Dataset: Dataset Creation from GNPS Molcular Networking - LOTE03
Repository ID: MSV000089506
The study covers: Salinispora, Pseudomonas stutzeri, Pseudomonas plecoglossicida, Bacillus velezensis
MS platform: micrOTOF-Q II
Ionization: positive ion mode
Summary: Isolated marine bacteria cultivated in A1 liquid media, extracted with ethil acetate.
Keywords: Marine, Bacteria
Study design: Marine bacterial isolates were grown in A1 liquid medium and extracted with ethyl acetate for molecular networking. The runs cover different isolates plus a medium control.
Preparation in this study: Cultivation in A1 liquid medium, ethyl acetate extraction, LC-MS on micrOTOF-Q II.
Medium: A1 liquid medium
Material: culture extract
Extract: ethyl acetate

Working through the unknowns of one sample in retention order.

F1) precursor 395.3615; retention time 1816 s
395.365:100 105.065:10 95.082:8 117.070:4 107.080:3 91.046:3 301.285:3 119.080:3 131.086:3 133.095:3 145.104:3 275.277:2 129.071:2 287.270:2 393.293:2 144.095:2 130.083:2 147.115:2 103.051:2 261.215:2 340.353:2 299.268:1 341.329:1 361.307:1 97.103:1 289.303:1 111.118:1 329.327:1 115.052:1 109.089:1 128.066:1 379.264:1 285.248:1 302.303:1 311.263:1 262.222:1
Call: Precursor loses 3 H2O to 341.329. By mass alone: 119.080 C4H11N2O2+, 111.118 C8H15+, 107.080 C3H11N2O2+, 97.103 C7H13+. No confident formula. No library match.

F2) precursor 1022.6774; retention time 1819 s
1022.677:100[precursor] 328.194:16 338.231:15 356.247:14 342.202:14 685.449:13 441.270:13 451.319:10 469.322:9 582.412:8 554.394:8 455.300:6 296.198:6 357.303:5 343.201:5 358.296:5 471.278:5 452.321:4 442.276:4 667.484:4 360.229:4 283.189:4 686.450:4 470.337:4 459.281:4 310.237:4 423.307:4 395.274:3 295.229:3[C18H31O3+] 697.400:3 566.345:3 424.258:3 681.495:3 326.239:3[C12H32N5O5+] 525.300:3 568.391:3
Call: Likely Surfactin B, CC(C)CCCCCCCCC1CC(=O)NC(CCC(=O)O)C(=O)NC(CC(C)C)C(=O)NC(CC(C)C)C(=O)NC(C(C)C)C(=O)NC(CC(=O)O)C(=O)NC(CC(C)C)C(=O)NC(CC(C)C)C(=O)O1 or a close isomer (C52H91N7O13, [M+H]+). Class: Peptidomimetics. (p = 0.86).
Possible structures for C52H91N7O13 [M+H]+ (probability): 9% CCC(C)C1NC(=O)C(CC(C)C)NC(=O)C(CC(=O)O)NC(=O)C(C(C)C)NC(=O)C(CC(C)C)NC(=O)C(CC(C)C)NC(=O)C(CCC(=O)O)NC(=O)CC(CCCCCCCCC(C)C)OC1=O; 7% Surfactin B, CC(C)CCCCCCCCC1CC(=O)NC(CCC(=O)O)C(=O)NC(CC(C)C)C(=O)NC(CC(C)C)C(=O)NC(C(C)C)C(=O)NC(CC(=O)O)C(=O)NC(CC(C)C)C(=O)NC(CC(C)C)C(=O)O1; 3% Surfactin, CCCCCCCCCCCC1CC(=O)NC(CCC(=O)O)C(=O)NC(CC(C)C)C(=O)NC(CC(C)C)C(=O)NC(C(C)C)C(=O)NC(CC(=O)O)C(=O)NC(CC(C)C)C(=O)NC(CC(C)C)C(=O)O1; 81% something else

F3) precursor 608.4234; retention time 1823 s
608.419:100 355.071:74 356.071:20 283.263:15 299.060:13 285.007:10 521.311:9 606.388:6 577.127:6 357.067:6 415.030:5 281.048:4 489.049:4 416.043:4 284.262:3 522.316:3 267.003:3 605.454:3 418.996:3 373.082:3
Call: Likely siloxane background ion. (p = 0.95)

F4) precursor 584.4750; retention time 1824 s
567.445:100[C30H63O9+ (NH3 lost)] 584.468:58[precursor] 371.230:55[C16H35O9+] 568.451:35 285.280:20[C18H37O2+] 329.301:18 133.087:11[C6H13O3+] 569.439:11 327.201:8[C14H31O8+] 283.177:7[C12H27O7+] 372.232:6 479.401:5 523.420:5[C28H59O8+ (C2H7NO lost)] 330.305:5 309.196:4
Call: [M+NH4]+ of C30H62O9; a weak lead is CCCCCCCCCCCCCCOCCOCCOCCOCCOCCOCCOCCOCCO or something close to it. Class: Organooxygen compounds. (p = 0.54).
Possible structures for C30H62O9 [M+NH4]+ (probability): 54% CCCCCCCCCCCCCCOCCOCCOCCOCCOCCOCCOCCOCCO; 46% something else

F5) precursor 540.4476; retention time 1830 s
523.418:100[C28H59O8+ (NH3 lost)] 327.201:65[C14H31O8+] 524.418:32[C27H58NO8+ (CH4 lost)] 540.446:21[precursor] 329.304:17 285.275:17 328.206:15 133.084:10 283.173:10[C12H27O7+] 525.425:7 435.365:7[C24H51O6+] 479.391:7[C26H55O7+ (C2H7NO lost)] 101.056:5 291.232:5[C19H31O2+] 538.587:5
Call: Tentative composition C28H62NO8+. (p = 0.78)

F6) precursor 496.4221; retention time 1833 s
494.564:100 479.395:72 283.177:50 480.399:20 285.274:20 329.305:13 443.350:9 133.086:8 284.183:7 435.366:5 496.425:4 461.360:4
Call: C26H58NO7+; most likely C26H54O7 as [M+NH4]+. No structure assigned.

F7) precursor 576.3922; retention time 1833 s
309.278:100[C20H37O2+] 576.389:63[precursor] 91.047:30 163.076:28[C10H11O2+] 310.279:27 291.235:13[C19H31O2+] 433.223:10[C24H33O7+] 335.261:7[C21H35O3+] 121.069:7 315.185:5 434.229:5 441.325:5 311.282:4 292.236:4 133.084:4
Call: Tentative composition C33H54NO7+. A better scan would help confirm this. (p = 0.84)

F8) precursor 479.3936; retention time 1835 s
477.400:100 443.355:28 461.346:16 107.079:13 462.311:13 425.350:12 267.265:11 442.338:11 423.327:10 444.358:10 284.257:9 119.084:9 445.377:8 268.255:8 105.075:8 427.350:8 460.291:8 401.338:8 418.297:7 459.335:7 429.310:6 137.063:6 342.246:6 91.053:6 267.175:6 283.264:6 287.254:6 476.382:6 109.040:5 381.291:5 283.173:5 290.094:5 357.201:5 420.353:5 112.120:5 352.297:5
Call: Tentative composition C26H55O7+. This ion alone may not settle the call. Some main peaks are unassigned, so the spectrum may be mixed.

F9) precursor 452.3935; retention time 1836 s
435.366:100[C24H51O6+ (NH3 lost)] 436.368:26 285.281:16 133.082:10 452.399:9[precursor] 329.307:7 391.327:6
Call: C24H54NO6+; most likely C24H50O6 as [M+NH4]+. No structure assigned. Class: Organooxygen compounds. A better scan would help confirm this. (p = 0.74).
Possible structures for C24H50O6 [M+NH4]+ (probability): 35% CCCCCCCCCCCCCCOCCOCCOCCOCCOCCO; 65% something else

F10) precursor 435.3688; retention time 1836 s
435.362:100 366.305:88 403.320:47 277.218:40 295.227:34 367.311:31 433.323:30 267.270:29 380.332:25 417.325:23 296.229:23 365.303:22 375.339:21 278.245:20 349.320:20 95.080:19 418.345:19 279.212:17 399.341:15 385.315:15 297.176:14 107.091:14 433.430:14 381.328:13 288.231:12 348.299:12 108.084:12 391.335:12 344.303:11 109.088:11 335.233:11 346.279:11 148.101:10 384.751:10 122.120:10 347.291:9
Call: Precursor loses C3H9NO2 to 344.303. Tentative formulas, best first: C25H47N4O2+ 0.46. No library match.

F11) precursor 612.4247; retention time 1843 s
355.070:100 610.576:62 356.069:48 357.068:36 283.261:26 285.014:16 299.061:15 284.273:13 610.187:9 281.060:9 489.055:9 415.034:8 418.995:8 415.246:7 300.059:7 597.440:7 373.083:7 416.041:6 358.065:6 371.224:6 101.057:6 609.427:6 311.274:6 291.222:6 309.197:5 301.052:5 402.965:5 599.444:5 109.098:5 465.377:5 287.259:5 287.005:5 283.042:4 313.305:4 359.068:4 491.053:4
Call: Likely siloxane background ion. (p = 0.95)

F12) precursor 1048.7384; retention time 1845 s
309.280:100[C20H37O2+] 1048.737:53[precursor] 310.282:26 353.301:4
Call: Tentative composition C52H106NO19+. (p = 0.50).
Possible structures for C52H102O19 [M+NH4]+ (probability): 20% CCCCCCCCC=CCCCCCCCC(=O)OCCOCCOCCOCCOCCOCCOCCOCCOCCOCCOCCOCCOCCOCCOCCOCCOCCO (in silico); 80% something else

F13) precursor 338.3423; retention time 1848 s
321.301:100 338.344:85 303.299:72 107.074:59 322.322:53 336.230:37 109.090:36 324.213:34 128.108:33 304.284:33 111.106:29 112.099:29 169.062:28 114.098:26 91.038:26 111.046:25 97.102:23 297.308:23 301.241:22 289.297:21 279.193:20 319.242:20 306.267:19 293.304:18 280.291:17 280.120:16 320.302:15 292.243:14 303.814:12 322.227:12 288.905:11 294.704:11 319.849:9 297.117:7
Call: Tentative composition C22H44NO+. A better scan would help confirm this.

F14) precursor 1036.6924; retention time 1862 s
1036.691:100[precursor] 352.249:15 483.340:14 441.272:13 685.455:12 370.261:11 328.186:11 465.337:9 342.202:8 596.435:7 686.452:5 395.263:5 329.188:5 466.335:4 442.271:4 484.344:4 360.210:4 353.249:3 1018.678:3[C53H92N7O12+ (H2O lost)] 526.355:3 396.265:3 423.252:3 568.442:3 572.363:3 459.272:3 283.188:3 343.204:3 371.267:3 597.422:3 485.310:2 311.202:2 578.432:2 326.245:2 554.362:2 579.422:2 455.318:2
Call: [M+H]+ of C53H93N7O13; a weak lead is Pumilacidin B, CC(C)CCCCCCCCCC1CC(=O)NC(CCC(=O)O)C(=O)NC(CC(C)C)C(=O)NC(CC(C)C)C(=O)NC(CC(C)C)C(=O)NC(CC(=O)O)C(=O)NC(CC(C)C)C(=O)NC(C(C)C)C(=O)O1 or something close to it. (p = 0.51)

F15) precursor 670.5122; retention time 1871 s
283.261:100[C18H35O2+] 670.511:32[precursor] 387.338:17 653.489:17[C34H69O11+ (NH3 lost)] 284.264:12 654.487:9[C33H68NO11+ (CH4 lost)] 388.339:6[C22H46NO4+] 370.317:5 668.480:5 667.475:5 287.257:5[C17H35O3+] 281.238:5 650.589:4 512.421:4 311.188:4[C17H27O5+] 285.263:4
Call: [M+NH4]+ of C34H68O11; a weak lead is CCCCCCCCCCCCCCCC(=O)OCCOCCOCCOCCOCCOCCOCCOCCOCCO or something close to it. Class: Fatty Acyls. A better scan would help confirm this. (p = 0.59).
Possible structures for C34H68O11 [M+NH4]+ (probability): 59% CCCCCCCCCCCCCCCC(=O)OCCOCCOCCOCCOCCOCCOCCOCCOCCO; 41% something else

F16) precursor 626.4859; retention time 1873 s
283.262:100[C18H35O2+] 284.264:21 609.455:12[C32H65O10+ (NH3 lost)] 610.459:4
Call: Likely CCCCCCCCCCCCCCCC(=O)OCCOCCOCCOCCOCCOCCOCCOCCO or a close isomer (C32H64O10, [M+NH4]+). (p = 0.73).
Possible structures for C32H64O10 [M+NH4]+ (probability): 73% CCCCCCCCCCCCCCCC(=O)OCCOCCOCCOCCOCCOCCOCCOCCO; 27% something else
